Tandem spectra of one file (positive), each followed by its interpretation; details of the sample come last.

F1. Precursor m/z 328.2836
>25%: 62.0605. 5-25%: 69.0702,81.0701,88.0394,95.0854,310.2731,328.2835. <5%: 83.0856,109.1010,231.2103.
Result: Tentatively the lipid NAE 17:1;O (C19H37NO3, [M+H]+). tR 15.6 min.
Peaks:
- 62.0605: C2H8NO+
- 69.0702: C5H9+
- 81.0701: C6H9+
- 83.0856: C6H11+
- 88.0394: C3H6NO2+
- 95.0854: C7H11+
- 310.2731: C19H36NO2+
- 328.2835: C19H38NO3+ precursor

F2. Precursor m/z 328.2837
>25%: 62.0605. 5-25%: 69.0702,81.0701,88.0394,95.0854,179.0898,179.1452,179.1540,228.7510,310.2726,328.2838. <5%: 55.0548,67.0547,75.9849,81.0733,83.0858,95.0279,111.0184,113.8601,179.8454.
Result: Tentatively the lipid NAE 17:1;O (C19H37NO3, [M+H]+). tR 15.7 min.
Peaks:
- 55.0548: C4H7+
- 62.0605: C2H8NO+
- 67.0547: C5H7+
- 69.0702: C5H9+
- 81.0701: C6H9+
- 88.0394: C3H6NO2+
- 95.0854: C7H11+
- 310.2726: C19H36NO2+
- 328.2838: C19H38NO3+ precursor

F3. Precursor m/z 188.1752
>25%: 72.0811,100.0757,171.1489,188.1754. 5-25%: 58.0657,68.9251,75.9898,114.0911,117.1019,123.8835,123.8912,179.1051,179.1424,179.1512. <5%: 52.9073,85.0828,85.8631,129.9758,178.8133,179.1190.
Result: Tentatively N1-Acetylspermidine, CC(=O)NCCCNCCCCN (C9H21N3O, [M+H]+). Likely class: Carboximidic acids and derivatives. tR 15.7 min.
Peaks:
- 58.0657: C3H8N+
- 72.0811: C4H10N+
- 100.0757: C5H10NO+
- 114.0911: C6H12NO+
- 117.1019: C5H13N2O+
- 171.1489: C9H19N2O+
- 188.1754: C9H22N3O+ precursor
Structure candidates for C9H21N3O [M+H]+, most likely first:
- N1-Acetylspermidine, CC(=O)NCCCNCCCCN: 0.51
- none of these: 0.49

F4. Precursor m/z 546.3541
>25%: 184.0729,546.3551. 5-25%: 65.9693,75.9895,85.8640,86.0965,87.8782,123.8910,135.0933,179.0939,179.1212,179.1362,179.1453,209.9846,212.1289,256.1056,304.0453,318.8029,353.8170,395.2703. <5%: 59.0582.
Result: Likely formula C28H52NO7P ([M+H]+, ion C28H53NO7P+). Likely class: Glycerophospholipids. tR 15.7 min.
Peaks:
- 86.0965: C5H12N+
- 184.0729: C5H15NO4P+
- 395.2703: C23H40O3P+
- 546.3551: C28H53NO7P+ precursor

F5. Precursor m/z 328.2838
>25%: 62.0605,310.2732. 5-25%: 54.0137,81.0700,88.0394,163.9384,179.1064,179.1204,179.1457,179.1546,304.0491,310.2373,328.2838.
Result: Tentatively the lipid NAE 17:1;O (C19H37NO3, [M+H]+). tR 15.7 min.
Peaks:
- 62.0605: C2H8NO+
- 81.0700: C6H9+
- 88.0394: C3H6NO2+
- 179.1064: C11H15O2+
- 310.2732: C19H36NO2+
- 328.2838: C19H38NO3+ precursor

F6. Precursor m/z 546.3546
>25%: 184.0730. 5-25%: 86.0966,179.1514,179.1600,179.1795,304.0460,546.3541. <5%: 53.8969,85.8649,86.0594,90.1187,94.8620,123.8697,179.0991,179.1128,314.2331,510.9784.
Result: Likely formula C28H52NO7P ([M+H]+, ion C28H53NO7P+). Likely class: Glycerophospholipids. tR 15.8 min.
Peaks:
- 86.0966: C5H12N+
- 179.1795: C13H23+
- 184.0730: C5H15NO4P+
- 546.3541: C28H53NO7P+ precursor

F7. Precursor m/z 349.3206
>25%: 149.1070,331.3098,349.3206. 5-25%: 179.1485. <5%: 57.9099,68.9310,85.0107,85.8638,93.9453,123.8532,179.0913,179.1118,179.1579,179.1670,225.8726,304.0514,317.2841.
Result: Likely formula C22H40N2O ([M+H]+, ion C22H41N2O+). This scan alone may not settle the call. tR 15.8 min.
Peaks:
- 149.1070: C9H13N2+
- 331.3098: C22H39N2+
- 349.3206: C22H41N2O+ precursor

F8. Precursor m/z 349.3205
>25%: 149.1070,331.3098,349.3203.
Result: Likely formula C22H40N2O ([M+H]+, ion C22H41N2O+). tR 15.8 min.
Peaks:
- 149.1070: C9H13N2+
- 331.3098: C22H39N2+
- 349.3203: C22H41N2O+ precursor

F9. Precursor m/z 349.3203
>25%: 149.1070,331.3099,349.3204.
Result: Likely formula C22H40N2O ([M+H]+, ion C22H41N2O+). tR 15.9 min.
Peaks:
- 149.1070: C9H13N2+
- 331.3099: C22H39N2+
- 349.3204: C22H41N2O+ precursor

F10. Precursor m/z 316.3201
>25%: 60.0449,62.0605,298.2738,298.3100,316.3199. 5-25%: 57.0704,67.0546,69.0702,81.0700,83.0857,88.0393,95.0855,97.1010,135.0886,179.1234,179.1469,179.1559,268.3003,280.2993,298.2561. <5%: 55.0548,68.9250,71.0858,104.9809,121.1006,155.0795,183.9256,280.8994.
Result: Likely formula C19H41NO2 ([M+H]+, ion C19H42NO2+). tR 15.9 min.
Peaks:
- 55.0548: C4H7+
- 57.0704: C4H9+
- 60.0449: C2H6NO+
- 62.0605: C2H8NO+
- 67.0546: C5H7+
- 69.0702: C5H9+
- 71.0858: C5H11+
- 81.0700: C6H9+
- 83.0857: C6H11+
- 95.0855: C7H11+
- 97.1010: C7H13+
- 121.1006: C9H13+
- 268.3003: C18H38N+
- 280.2993: C19H38N+
- 298.3100: C19H40NO+
- 316.3199: C19H42NO2+ precursor
Structure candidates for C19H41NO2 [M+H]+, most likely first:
- 1-(2-hydroxyethylamino)heptadecan-1-ol, CCCCCCCCCCCCCCCCC(O)NCCO: 0.18
- none of these: 0.82

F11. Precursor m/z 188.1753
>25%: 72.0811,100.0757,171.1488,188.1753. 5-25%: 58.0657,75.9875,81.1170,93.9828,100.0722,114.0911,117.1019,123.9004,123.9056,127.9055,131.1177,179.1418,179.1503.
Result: [M+H]+ of C9H21N3O; a weak lead is N1-Acetylspermidine, CC(=O)NCCCNCCCCN or something close to it. tR 15.9 min.
Peaks:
- 58.0657: C3H8N+
- 72.0811: C4H10N+
- 100.0757: C5H10NO+
- 114.0911: C6H12NO+
- 117.1019: C5H13N2O+
- 131.1177: C6H15N2O+
- 171.1488: C9H19N2O+
- 188.1753: C9H22N3O+ precursor
Structure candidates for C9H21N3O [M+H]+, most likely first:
- N1-Acetylspermidine, CC(=O)NCCCNCCCCN: 0.22
- none of these: 0.78

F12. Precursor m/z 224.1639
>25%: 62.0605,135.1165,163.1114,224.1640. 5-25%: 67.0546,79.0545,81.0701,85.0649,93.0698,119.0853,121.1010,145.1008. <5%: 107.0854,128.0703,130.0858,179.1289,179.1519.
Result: Tentatively the lipid NAE 11:3 (C13H21NO2, [M+H]+). tR 15.9 min.
Peaks:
- 62.0605: C2H8NO+
- 67.0546: C5H7+
- 79.0545: C6H7+
- 81.0701: C6H9+
- 85.0649: C5H9O+
- 93.0698: C7H9+
- 119.0853: C9H11+
- 121.1010: C9H13+
- 130.0858: C6H12NO2+
- 135.1165: C10H15+
- 145.1008: C11H13+
- 163.1114: C11H15O+
- 224.1640: C13H22NO2+ precursor

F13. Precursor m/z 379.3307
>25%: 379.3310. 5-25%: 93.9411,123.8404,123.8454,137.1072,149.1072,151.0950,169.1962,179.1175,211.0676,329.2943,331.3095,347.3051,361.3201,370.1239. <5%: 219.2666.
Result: Ion formula probably C23H43N2O2+. tR 15.9 min.
Peaks:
- 137.1072: C8H13N2+
- 149.1072: C9H13N2+
- 179.1175: C10H15N2O+
- 329.2943: C22H37N2+
- 331.3095: C22H39N2+
- 347.3051: C22H39N2O+
- 361.3201: C23H41N2O+
- 379.3310: C23H43N2O2+ precursor

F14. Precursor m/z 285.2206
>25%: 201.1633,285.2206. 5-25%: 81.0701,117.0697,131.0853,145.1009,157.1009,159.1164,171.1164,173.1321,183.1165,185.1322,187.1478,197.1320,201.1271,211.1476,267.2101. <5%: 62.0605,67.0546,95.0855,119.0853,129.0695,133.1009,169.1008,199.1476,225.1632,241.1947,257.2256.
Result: Tentatively the lipid FA 20:5 (C20H30O2, [M+H-H2O]+). tR 16.0 min.
Peaks:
- 67.0546: C5H7+
- 81.0701: C6H9+
- 95.0855: C7H11+
- 117.0697: C9H9+
- 119.0853: C9H11+
- 129.0695: C10H9+
- 131.0853: C10H11+
- 133.1009: C10H13+
- 145.1009: C11H13+
- 157.1009: C12H13+
- 159.1164: C12H15+
- 169.1008: C13H13+
- 171.1164: C13H15+
- 173.1321: C13H17+
- 183.1165: C14H15+
- 185.1322: C14H17+
- 187.1478: C14H19+
- 197.1320: C15H17+
- 199.1476: C15H19+
- 201.1271: C14H17O+
- 201.1633: C15H21+
- 211.1476: C16H19+
- 225.1632: C17H21+
- 241.1947: C18H25+
- 257.2256: C19H29+
- 267.2101: C20H27+
- 285.2206: C20H29O+ precursor

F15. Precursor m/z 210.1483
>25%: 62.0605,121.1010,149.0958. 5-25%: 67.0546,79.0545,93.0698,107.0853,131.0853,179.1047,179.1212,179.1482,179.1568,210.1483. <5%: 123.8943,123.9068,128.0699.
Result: Tentatively the lipid NAE 10:3 (C12H19NO2, [M+H]+). tR 16.0 min.
Peaks:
- 62.0605: C2H8NO+
- 67.0546: C5H7+
- 79.0545: C6H7+
- 93.0698: C7H9+
- 107.0853: C8H11+
- 121.1010: C9H13+
- 128.0699: C6H10NO2+
- 131.0853: C10H11+
- 149.0958: C10H13O+
- 210.1483: C12H20NO2+ precursor

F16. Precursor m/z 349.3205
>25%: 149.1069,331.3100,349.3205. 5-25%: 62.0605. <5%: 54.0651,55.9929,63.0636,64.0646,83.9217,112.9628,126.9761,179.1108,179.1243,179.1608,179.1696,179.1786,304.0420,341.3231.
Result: Likely formula C22H40N2O ([M+H]+, ion C22H41N2O+). This scan alone may not settle the call. tR 16.0 min.
Peaks:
- 62.0605: C2H8NO+
- 149.1069: C9H13N2+
- 179.1786: C13H23+
- 331.3100: C22H39N2+
- 349.3205: C22H41N2O+ precursor

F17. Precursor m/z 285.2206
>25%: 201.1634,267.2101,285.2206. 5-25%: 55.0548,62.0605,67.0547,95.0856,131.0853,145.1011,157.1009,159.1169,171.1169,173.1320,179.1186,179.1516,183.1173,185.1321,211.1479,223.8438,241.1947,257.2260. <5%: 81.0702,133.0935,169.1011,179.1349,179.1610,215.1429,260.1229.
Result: Tentatively the lipid FA 20:5 (C20H30O2, [M+H-H2O]+). tR 16.0 min.
Peaks:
- 55.0548: C4H7+
- 67.0547: C5H7+
- 81.0702: C6H9+
- 95.0856: C7H11+
- 131.0853: C10H11+
- 145.1011: C11H13+
- 157.1009: C12H13+
- 159.1169: C12H15+
- 169.1011: C13H13+
- 171.1169: C13H15+
- 173.1320: C13H17+
- 183.1173: C14H15+
- 185.1321: C14H17+
- 201.1634: C15H21+
- 211.1479: C16H19+
- 215.1429: C15H19O+
- 241.1947: C18H25+
- 257.2260: C19H29+
- 267.2101: C20H27+
- 285.2206: C20H29O+ precursor

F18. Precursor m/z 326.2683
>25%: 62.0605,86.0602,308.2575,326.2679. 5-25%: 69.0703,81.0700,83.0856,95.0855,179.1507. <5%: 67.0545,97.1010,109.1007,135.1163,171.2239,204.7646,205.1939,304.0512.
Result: Tentatively the lipid NAE 17:2;O (C19H35NO3, [M+H]+). tR 16.1 min.
Peaks:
- 62.0605: C2H8NO+
- 69.0703: C5H9+
- 81.0700: C6H9+
- 83.0856: C6H11+
- 86.0602: C4H8NO+
- 95.0855: C7H11+
- 308.2575: C19H34NO2+
- 326.2679: C19H36NO3+ precursor

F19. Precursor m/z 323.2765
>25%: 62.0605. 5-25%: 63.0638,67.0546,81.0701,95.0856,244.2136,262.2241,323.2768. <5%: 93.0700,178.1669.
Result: By mass alone: 95.0856 C7H11+, 81.0701 C6H9+. tR 16.1 min.

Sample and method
Run type: pooled QC
Method: positive ionization, MS/MS, C18 HPLC-HRMS
Dataset: Comparative metabolomics with Metaboseek reveals functions of peroxisomal alpha-oxidation in C. elegans
